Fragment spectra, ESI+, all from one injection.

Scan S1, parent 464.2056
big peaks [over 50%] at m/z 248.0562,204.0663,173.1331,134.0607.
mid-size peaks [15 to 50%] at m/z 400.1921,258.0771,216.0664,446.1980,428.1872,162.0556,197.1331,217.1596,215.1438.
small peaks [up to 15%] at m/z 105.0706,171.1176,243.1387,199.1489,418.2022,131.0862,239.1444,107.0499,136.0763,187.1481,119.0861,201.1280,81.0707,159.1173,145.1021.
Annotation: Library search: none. Candidate ion formulas, none certain: C20H35NO9P+ (94% of fragment height); C25H31NNaO6+ (100% of fragment height). The first would be C20H34NO9P as [M+H]+. Under C20H35NO9P+: fragment formulas: 446.1980 C20H33NO8P+, 428.1872 C20H31NO7P+, 418.2022 C19H33NO7P+, 400.1921 C19H31NO6P+, 248.0562 C12H10NO5+, 243.1387 C16H19O2+, 239.1444 C17H19O+, 217.1596 C15H21O+, 216.0664 C12H10NO3+, 215.1438 C15H19O+, 204.0663 C11H10NO3+, 201.1280 C14H17O+, 199.1489 C15H19+, 197.1331 C15H17+, 173.1331 C13H17+, 171.1176 C13H15+, 162.0556 C9H8NO2+, 159.1173 C12H15+, 145.1021 C11H13+, 136.0763 C8H10NO+, 134.0607 C8H8NO+, 131.0862 C10H11+, 119.0861 C9H11+, 107.0499 C7H7O+, 105.0706 C8H9+, 81.0707 C6H9+. Retention time: 7.2 min.

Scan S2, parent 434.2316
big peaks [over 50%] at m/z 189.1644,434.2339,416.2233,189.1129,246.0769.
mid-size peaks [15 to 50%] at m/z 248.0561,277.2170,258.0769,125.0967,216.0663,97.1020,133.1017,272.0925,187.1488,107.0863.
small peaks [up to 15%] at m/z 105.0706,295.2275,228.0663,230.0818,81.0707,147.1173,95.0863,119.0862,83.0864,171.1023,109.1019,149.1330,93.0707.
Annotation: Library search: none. Candidate ion formulas, none certain: C25H33NNaO4+ (94% of fragment height). By mass alone: 171.1023 C9H15O3+, 149.1330 C11H17+, 147.1173 C11H15+, 133.1017 C10H13+, 125.0967 C8H13O+, 119.0862 C9H11+, 109.1019 C8H13+, 107.0863 C8H11+, 105.0706 C8H9+, 97.1020 C7H13+, 95.0863 C7H11+, 93.0707 C7H9+, 83.0864 C6H11+, 81.0707 C6H9+. Retention time: 6.7 min.

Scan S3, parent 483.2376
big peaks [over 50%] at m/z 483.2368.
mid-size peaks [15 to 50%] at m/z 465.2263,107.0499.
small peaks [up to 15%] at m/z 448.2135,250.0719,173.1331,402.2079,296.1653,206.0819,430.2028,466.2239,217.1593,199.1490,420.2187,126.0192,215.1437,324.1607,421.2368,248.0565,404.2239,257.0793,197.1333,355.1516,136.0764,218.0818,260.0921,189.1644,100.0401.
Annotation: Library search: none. Formula: undetermined. By mass alone: 173.1331 C13H17+, 107.0499 C7H7O+. Retention time: 6.8 min.

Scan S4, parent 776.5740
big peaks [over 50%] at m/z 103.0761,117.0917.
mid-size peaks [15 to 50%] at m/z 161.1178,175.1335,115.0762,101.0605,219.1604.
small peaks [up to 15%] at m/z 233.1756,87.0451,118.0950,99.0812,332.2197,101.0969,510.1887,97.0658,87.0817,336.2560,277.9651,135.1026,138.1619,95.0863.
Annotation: C38H82NO14+; most likely C38H78O14 as [M+NH4]+. No structure assigned. (p = 0.77). Retention time: 6.9 min.
Fragment ions: 233.1756 C12H25O4+; 219.1604 C11H23O4+; 175.1335 C9H19O3+; 161.1178 C8H17O3+; 117.0917 C6H13O2+; 115.0762 C6H11O2+; 103.0761 C5H11O2+; 101.0969 C6H13O+; 101.0605 C5H9O2+; 99.0812 C6H11O+; 87.0451 C4H7O2+
Candidates for C38H78O14 [M+NH4]+, with the chance of each: CCOCC(O)COC(C)COC(C)COC(C)COC(C)COC(C)COC(C)COC(C)COC(C)COC(C)COC(C)COC(C)CO: 0.13; CC(O)COC(C)COC(C)COC(C)COC(C)COC(C)COC(C)COC(C)COC(C)COC(C)COC(C)COC(C)COCCO (in silico): 0.08; CC(CO)OCC(C)OCC(C)OCC(C)OCC(C)OCC(C)OCC(C)OCC(C)OCC(C)OCC(C)OCC(C)OCC(C)OCCO (in silico): 0.06; none of these: 0.73

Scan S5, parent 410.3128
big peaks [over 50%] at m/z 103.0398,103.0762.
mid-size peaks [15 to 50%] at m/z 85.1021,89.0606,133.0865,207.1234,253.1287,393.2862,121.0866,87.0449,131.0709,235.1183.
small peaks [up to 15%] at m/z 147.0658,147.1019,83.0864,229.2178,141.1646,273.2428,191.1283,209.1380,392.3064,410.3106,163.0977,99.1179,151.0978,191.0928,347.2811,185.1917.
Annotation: Tentatively 2-[2-[2-[2-(2-decoxyethoxy)ethoxy]ethoxy]ethoxy]acetic acid, CCCCCCCCCCOCCOCCOCCOCCOCC(=O)O or a related isomer (C20H40O7, [M+NH4]+). Likely class: Carboxylic acids and derivatives. (p = 0.63). Retention time: 7.2 min.
Fragment ions: 410.3106 C20H44NO7+ precursor; 393.2862 C20H41O7+; 253.1287 C10H21O7+; 229.2178 C14H29O2+; 207.1234 C9H19O5+; 191.1283 C9H19O4+; 147.1019 C7H15O3+; 147.0658 C6H11O4+; 141.1646 C10H21+; 133.0865 C6H13O3+; 131.0709 C6H11O3+; 121.0866 C5H13O3+; 103.0762 C5H11O2+; 103.0398 C4H7O3+; 89.0606 C4H9O2+; 87.0449 C4H7O2+; 85.1021 C6H13+; 83.0864 C6H11+
Candidates for C20H40O7 [M+NH4]+, with the chance of each: 2-[2-[2-[2-(2-decoxyethoxy)ethoxy]ethoxy]ethoxy]acetic acid, CCCCCCCCCCOCCOCCOCCOCCOCC(=O)O: 0.63; none of these: 0.37

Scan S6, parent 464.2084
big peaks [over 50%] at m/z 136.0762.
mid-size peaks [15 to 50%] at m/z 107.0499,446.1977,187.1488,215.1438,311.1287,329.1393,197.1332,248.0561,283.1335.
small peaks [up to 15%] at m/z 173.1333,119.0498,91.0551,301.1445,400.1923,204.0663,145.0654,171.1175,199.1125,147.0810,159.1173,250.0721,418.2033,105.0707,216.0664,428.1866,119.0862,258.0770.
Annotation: Tentatively CC=CC1C(C(=O)c2c(O)c(-c3ccc(O)cc3)c[nH]c2=O)C=C(C)C2CCC(C(=O)O)CC21 or a related isomer (C27H29NO6, [M+H]+). (p = 0.51). Retention time: 6.8 min.
Fragment ions: 446.1977 C27H28NO5+; 428.1866 C27H26NO4+; 418.2033 C26H28NO4+; 400.1923 C26H26NO3+; 329.1393 C19H21O5+; 311.1287 C19H19O4+; 301.1445 C18H21O4+; 283.1335 C18H19O3+; 258.0770 C14H12NO4+; 250.0721 C12H12NO5+; 248.0561 C12H10NO5+; 216.0664 C12H10NO3+; 215.1438 C15H19O+; 204.0663 C11H10NO3+; 199.1125 C14H15O+; 197.1332 C15H17+; 187.1488 C14H19+; 173.1333 C13H17+; 171.1175 C13H15+; 159.1173 C12H15+; 147.0810 C10H11O+; 145.0654 C10H9O+; 136.0762 C8H10NO+; 119.0862 C9H11+; 119.0498 C8H7O+; 107.0499 C7H7O+; 105.0707 C8H9+; 91.0551 C7H7+
Candidates for C27H29NO6 [M+H]+, with the chance of each: CC=CC1C(C(=O)c2c(O)c(-c3ccc(O)cc3)c[nH]c2=O)C=C(C)C2CCC(C(=O)O)CC21: 0.42; none of these: 0.58

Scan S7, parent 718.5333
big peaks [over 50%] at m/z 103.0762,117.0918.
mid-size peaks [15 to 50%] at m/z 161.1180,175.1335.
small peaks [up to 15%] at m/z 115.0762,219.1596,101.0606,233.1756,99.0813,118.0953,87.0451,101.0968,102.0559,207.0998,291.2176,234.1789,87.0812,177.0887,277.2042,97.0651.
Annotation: C35H76NO13+; most likely C35H72O13 as [M+NH4]+. No structure assigned. (p = 0.90). Retention time: 6.7 min.
Fragment ions: 233.1756 C12H25O4+; 219.1596 C11H23O4+; 175.1335 C9H19O3+; 161.1180 C8H17O3+; 117.0918 C6H13O2+; 115.0762 C6H11O2+; 103.0762 C5H11O2+; 101.0968 C6H13O+; 101.0606 C5H9O2+; 99.0813 C6H11O+; 87.0451 C4H7O2+
Candidates for C35H72O13 [M+NH4]+, with the chance of each: CC(O)COC(C)COC(C)COC(C)COC(C)COC(C)COC(C)COC(C)COC(C)COC(C)COC(C)COCCO (in silico): 0.13; CC(CO)OCC(C)OCC(C)OCC(C)OCC(C)OCC(C)OCC(C)OCC(C)OCC(C)OCC(C)OCC(C)OCCO (in silico): 0.05; none of these: 0.82

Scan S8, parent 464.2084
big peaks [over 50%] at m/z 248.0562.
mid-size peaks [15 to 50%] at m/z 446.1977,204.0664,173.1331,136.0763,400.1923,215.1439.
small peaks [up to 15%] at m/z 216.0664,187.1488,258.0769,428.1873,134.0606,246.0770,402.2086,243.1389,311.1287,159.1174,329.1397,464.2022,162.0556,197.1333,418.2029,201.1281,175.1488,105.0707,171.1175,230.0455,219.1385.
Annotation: Tentatively CC=CC1C(C(=O)c2c(O)c(-c3ccc(O)cc3)c[nH]c2=O)C=C(C)C2CCC(C(=O)O)CC21 or a related isomer (C27H29NO6, [M+H]+). (p = 0.51). Retention time: 6.6 min.
Fragment ions: 446.1977 C27H28NO5+; 428.1873 C27H26NO4+; 418.2029 C26H28NO4+; 402.2086 C26H28NO3+; 400.1923 C26H26NO3+; 329.1397 C19H21O5+; 311.1287 C19H19O4+; 258.0769 C14H12NO4+; 248.0562 C12H10NO5+; 246.0770 C13H12NO4+; 243.1389 C16H19O2+; 230.0455 C12H8NO4+; 219.1385 C14H19O2+; 216.0664 C12H10NO3+; 215.1439 C15H19O+; 204.0664 C11H10NO3+; 201.1281 C14H17O+; 197.1333 C15H17+; 187.1488 C14H19+; 175.1488 C13H19+; 173.1331 C13H17+; 171.1175 C13H15+; 162.0556 C9H8NO2+; 159.1174 C12H15+; 136.0763 C8H10NO+; 134.0606 C8H8NO+; 105.0707 C8H9+
Candidates for C27H29NO6 [M+H]+, with the chance of each: CC=CC1C(C(=O)c2c(O)c(-c3ccc(O)cc3)c[nH]c2=O)C=C(C)C2CCC(C(=O)O)CC21: 0.42; none of these: 0.58

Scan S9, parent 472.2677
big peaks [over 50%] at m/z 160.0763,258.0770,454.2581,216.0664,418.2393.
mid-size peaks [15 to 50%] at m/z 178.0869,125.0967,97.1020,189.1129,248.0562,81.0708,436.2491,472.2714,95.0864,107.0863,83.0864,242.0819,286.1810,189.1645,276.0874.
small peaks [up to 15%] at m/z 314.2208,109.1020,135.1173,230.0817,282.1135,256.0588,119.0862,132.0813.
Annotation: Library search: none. Candidate ion formulas, none certain: C20H43NO9P+ (89% of fragment height); C25H39NNaO6+ (97% of fragment height). The first would be C20H42NO9P as [M+H]+. Under C20H43NO9P+: fragment formulas: 454.2581 C20H41NO8P+, 436.2491 C20H39NO7P+, 418.2393 C20H37NO6P+, 256.0588 C7H15NO7P+, 230.0817 C13H12NO3+, 216.0664 C12H10NO3+, 189.1645 C14H21+, 189.1129 C9H17O4+, 178.0869 C10H12NO2+, 160.0763 C10H10NO+, 135.1173 C10H15+, 132.0813 C9H10N+, 125.0967 C8H13O+, 119.0862 C9H11+, 109.1020 C8H13+, 107.0863 C8H11+, 97.1020 C7H13+, 95.0864 C7H11+, 83.0864 C6H11+, 81.0708 C6H9+. Neutral losses: H2O to 454.2581. Retention time: 7.2 min.

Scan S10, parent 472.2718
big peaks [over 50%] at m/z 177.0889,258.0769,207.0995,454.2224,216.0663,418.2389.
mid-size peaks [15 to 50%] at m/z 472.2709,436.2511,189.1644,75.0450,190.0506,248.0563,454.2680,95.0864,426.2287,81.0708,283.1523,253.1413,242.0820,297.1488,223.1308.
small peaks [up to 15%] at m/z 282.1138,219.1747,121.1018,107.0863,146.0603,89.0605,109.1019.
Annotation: C27H38NO6+; most likely C27H37NO6 as [M+H]+. No structure assigned. (p = 0.85). Retention time: 7.0 min.
Fragment ions: 472.2709 C27H38NO6+ precursor; 436.2511 C27H34NO4+; 426.2287 C25H32NO5+; 418.2389 C27H32NO3+; 282.1138 C17H16NO3+; 258.0769 C14H12NO4+; 248.0563 C12H10NO5+; 242.0820 C14H12NO3+; 219.1747 C15H23O+; 216.0663 C12H10NO3+; 190.0506 C10H8NO3+; 189.1644 C14H21+; 146.0603 C9H8NO+; 121.1018 C9H13+; 109.1019 C8H13+; 107.0863 C8H11+; 95.0864 C7H11+; 81.0708 C6H9+; 75.0450 C3H7O2+

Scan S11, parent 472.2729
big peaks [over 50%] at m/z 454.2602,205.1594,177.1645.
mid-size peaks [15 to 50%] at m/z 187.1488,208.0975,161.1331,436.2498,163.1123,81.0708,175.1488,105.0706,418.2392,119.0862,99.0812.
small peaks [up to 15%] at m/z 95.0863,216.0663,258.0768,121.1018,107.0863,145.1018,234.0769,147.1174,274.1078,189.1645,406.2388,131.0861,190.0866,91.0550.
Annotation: Best ion formula, uncertain: C27H38NO6+. (p = 0.77). Retention time: 6.8 min.
Fragment ions: 454.2602 C27H36NO5+; 436.2498 C27H34NO4+; 418.2392 C27H32NO3+; 406.2388 C26H32NO3+; 274.1078 C15H16NO4+; 258.0768 C14H12NO4+; 234.0769 C12H12NO4+; 216.0663 C12H10NO3+; 208.0975 C11H14NO3+; 205.1594 C14H21O+; 190.0866 C11H12NO2+; 189.1645 C14H21+; 187.1488 C14H19+; 177.1645 C13H21+; 175.1488 C13H19+; 163.1123 C11H15O+; 161.1331 C12H17+; 147.1174 C11H15+; 145.1018 C11H13+; 131.0861 C10H11+; 121.1018 C9H13+; 119.0862 C9H11+; 107.0863 C8H11+; 105.0706 C8H9+; 99.0812 C6H11O+; 95.0863 C7H11+; 91.0550 C7H7+; 81.0708 C6H9+

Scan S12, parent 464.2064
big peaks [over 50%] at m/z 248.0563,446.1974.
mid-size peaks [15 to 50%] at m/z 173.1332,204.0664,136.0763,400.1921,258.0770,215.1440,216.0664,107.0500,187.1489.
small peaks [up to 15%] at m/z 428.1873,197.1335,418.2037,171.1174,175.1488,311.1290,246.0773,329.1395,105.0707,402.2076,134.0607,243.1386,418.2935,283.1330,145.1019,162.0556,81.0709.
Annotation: Tentatively CC=CC1C(C(=O)c2c(O)c(-c3ccc(O)cc3)c[nH]c2=O)C=C(C)C2CCC(C(=O)O)CC21 or a related isomer (C27H29NO6, [M+H]+). (p = 0.51). Retention time: 6.7 min.
Fragment ions: 446.1974 C27H28NO5+; 428.1873 C27H26NO4+; 418.2037 C26H28NO4+; 402.2076 C26H28NO3+; 400.1921 C26H26NO3+; 329.1395 C19H21O5+; 311.1290 C19H19O4+; 258.0770 C14H12NO4+; 248.0563 C12H10NO5+; 246.0773 C13H12NO4+; 243.1386 C16H19O2+; 216.0664 C12H10NO3+; 215.1440 C15H19O+; 204.0664 C11H10NO3+; 197.1335 C15H17+; 187.1489 C14H19+; 175.1488 C13H19+; 173.1332 C13H17+; 171.1174 C13H15+; 162.0556 C9H8NO2+; 145.1019 C11H13+; 136.0763 C8H10NO+; 134.0607 C8H8NO+; 107.0500 C7H7O+; 105.0707 C8H9+; 81.0709 C6H9+
Candidates for C27H29NO6 [M+H]+, with the chance of each: CC=CC1C(C(=O)c2c(O)c(-c3ccc(O)cc3)c[nH]c2=O)C=C(C)C2CCC(C(=O)O)CC21: 0.42; none of these: 0.58

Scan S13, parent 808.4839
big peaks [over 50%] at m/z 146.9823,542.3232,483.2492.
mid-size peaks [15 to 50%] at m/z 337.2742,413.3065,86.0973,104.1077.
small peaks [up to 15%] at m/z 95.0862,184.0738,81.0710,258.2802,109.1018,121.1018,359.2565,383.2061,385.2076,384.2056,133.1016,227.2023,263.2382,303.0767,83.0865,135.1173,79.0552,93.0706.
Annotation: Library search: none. Formula: undetermined. By mass alone: 109.1018 C8H13+, 104.1077 C5H14NO+, 95.0862 C7H11+, 86.0973 C5H12N+. Retention time: 7.0 min.

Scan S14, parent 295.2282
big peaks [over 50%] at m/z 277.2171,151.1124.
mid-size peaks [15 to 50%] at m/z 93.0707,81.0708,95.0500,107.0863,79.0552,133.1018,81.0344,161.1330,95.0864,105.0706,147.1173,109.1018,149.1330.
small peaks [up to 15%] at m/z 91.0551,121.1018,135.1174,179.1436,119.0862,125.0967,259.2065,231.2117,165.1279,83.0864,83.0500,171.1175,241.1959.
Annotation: Tentatively the lipid FA 18:3;O (C18H30O3, [M+H]+). (p = 0.55). Retention time: 7.5 min.
Fragment ions: 277.2171 C18H29O2+; 259.2065 C18H27O+; 241.1959 C18H25+; 231.2117 C17H27+; 179.1436 C12H19O+; 165.1279 C11H17O+; 161.1330 C12H17+; 151.1124 C10H15O+; 149.1330 C11H17+; 147.1173 C11H15+; 135.1174 C10H15+; 133.1018 C10H13+; 125.0967 C8H13O+; 121.1018 C9H13+; 119.0862 C9H11+; 109.1018 C8H13+; 107.0863 C8H11+; 105.0706 C8H9+; 95.0864 C7H11+; 95.0500 C6H7O+; 93.0707 C7H9+; 91.0551 C7H7+; 83.0864 C6H11+; 83.0500 C5H7O+; 81.0708 C6H9+; 81.0344 C5H5O+; 79.0552 C6H7+

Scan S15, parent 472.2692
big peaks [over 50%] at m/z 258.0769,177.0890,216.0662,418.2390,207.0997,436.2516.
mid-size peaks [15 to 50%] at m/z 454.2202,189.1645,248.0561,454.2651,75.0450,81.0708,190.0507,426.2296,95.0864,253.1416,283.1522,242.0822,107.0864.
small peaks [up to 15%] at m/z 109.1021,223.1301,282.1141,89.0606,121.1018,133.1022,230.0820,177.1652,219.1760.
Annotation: C27H38NO6+; most likely C27H37NO6 as [M+H]+. No structure assigned. (p = 0.85). Retention time: 7.0 min.
Fragment ions: 436.2516 C27H34NO4+; 426.2296 C25H32NO5+; 418.2390 C27H32NO3+; 282.1141 C17H16NO3+; 258.0769 C14H12NO4+; 248.0561 C12H10NO5+; 242.0822 C14H12NO3+; 230.0820 C13H12NO3+; 219.1760 C15H23O+; 216.0662 C12H10NO3+; 190.0507 C10H8NO3+; 189.1645 C14H21+; 177.1652 C13H21+; 133.1022 C10H13+; 121.1018 C9H13+; 109.1021 C8H13+; 107.0864 C8H11+; 95.0864 C7H11+; 81.0708 C6H9+; 75.0450 C3H7O2+

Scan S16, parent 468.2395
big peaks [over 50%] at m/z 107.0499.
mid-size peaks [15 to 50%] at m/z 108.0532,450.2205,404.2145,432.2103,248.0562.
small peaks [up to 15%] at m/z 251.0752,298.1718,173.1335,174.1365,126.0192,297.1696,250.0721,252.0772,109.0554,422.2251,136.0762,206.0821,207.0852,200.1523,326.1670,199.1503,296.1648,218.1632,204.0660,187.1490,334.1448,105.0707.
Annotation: C27H34NO6+; most likely C27H33NO6 as [M+H]+. No structure assigned. This scan alone may not settle the call. (p = 0.89). Retention time: 6.8 min.
Fragment ions: 334.1448 C21H20NO3+; 250.0721 C12H12NO5+; 248.0562 C12H10NO5+; 206.0821 C11H12NO3+; 204.0660 C11H10NO3+; 187.1490 C14H19+; 173.1335 C13H17+; 136.0762 C8H10NO+; 126.0192 C5H4NO3+; 107.0499 C7H7O+; 105.0707 C8H9+

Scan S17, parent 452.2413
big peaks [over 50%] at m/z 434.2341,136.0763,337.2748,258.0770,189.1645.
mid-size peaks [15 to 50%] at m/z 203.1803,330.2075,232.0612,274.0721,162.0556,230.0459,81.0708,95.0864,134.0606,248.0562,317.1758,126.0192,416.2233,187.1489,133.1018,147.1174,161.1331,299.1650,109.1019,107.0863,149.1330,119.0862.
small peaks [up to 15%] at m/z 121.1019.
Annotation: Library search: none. Formula: undetermined. By mass alone: 161.1331 C12H17+, 149.1330 C11H17+, 147.1174 C11H15+, 136.0763 C8H10NO+, 133.1018 C10H13+, 126.0192 C5H4NO3+, 121.1019 C9H13+, 119.0862 C9H11+, 109.1019 C8H13+, 107.0863 C8H11+, 95.0864 C7H11+, 81.0708 C6H9+. Retention time: 7.4 min.

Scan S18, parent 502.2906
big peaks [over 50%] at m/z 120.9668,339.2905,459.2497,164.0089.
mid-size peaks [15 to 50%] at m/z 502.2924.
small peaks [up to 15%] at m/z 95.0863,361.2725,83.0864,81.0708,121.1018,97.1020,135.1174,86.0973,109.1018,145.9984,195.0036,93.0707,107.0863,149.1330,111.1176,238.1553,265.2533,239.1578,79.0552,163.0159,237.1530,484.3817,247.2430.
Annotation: The ion is C23H46NNaO7P+. Likely class: Glycerophospholipids. (p = 1.00). Retention time: 7.2 min.
Fragment ions: 502.2924 C23H46NNaO7P+ precursor; 459.2497 C21H41NaO7P+; 361.2725 C21H38NaO3+; 339.2905 C21H39O3+; 195.0036 C3H9NaO6P+; 164.0089 C2H8NNaO4P+; 145.9984 C2H6NNaO3P+; 135.1174 C10H15+; 121.1018 C9H13+; 109.1018 C8H13+; 107.0863 C8H11+; 97.1020 C7H13+; 95.0863 C7H11+; 93.0707 C7H9+; 86.0973 C5H12N+; 83.0864 C6H11+; 81.0708 C6H9+

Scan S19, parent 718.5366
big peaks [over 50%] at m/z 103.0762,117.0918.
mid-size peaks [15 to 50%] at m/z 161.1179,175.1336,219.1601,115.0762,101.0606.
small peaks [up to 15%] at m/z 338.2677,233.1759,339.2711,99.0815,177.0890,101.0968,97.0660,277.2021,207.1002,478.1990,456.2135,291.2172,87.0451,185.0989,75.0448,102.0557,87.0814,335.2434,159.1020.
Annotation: C35H76NO13+; most likely C35H72O13 as [M+NH4]+. No structure assigned. (p = 0.89). Retention time: 6.6 min.
Fragment ions: 339.2711 C24H35O+; 233.1759 C12H25O4+; 219.1601 C11H23O4+; 175.1336 C9H19O3+; 161.1179 C8H17O3+; 117.0918 C6H13O2+; 115.0762 C6H11O2+; 103.0762 C5H11O2+; 101.0968 C6H13O+; 101.0606 C5H9O2+; 99.0815 C6H11O+
Candidates for C35H72O13 [M+NH4]+, with the chance of each: CC(O)COC(C)COC(C)COC(C)COC(C)COC(C)COC(C)COC(C)COC(C)COC(C)COC(C)COCCO (in silico): 0.13; CC(CO)OCC(C)OCC(C)OCC(C)OCC(C)OCC(C)OCC(C)OCC(C)OCC(C)OCC(C)OCC(C)OCCO (in silico): 0.05; none of these: 0.82

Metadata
Organism or sample type: Epicoccum nigrum
Mass spectrometer: Q Exactive
Preparation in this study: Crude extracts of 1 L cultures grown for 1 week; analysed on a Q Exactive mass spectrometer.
Setting: dark
Time: 1 week
Material: crude extract of culture
Strain: cf0051
Project: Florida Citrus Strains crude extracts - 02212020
Keywords: citrus
Accession: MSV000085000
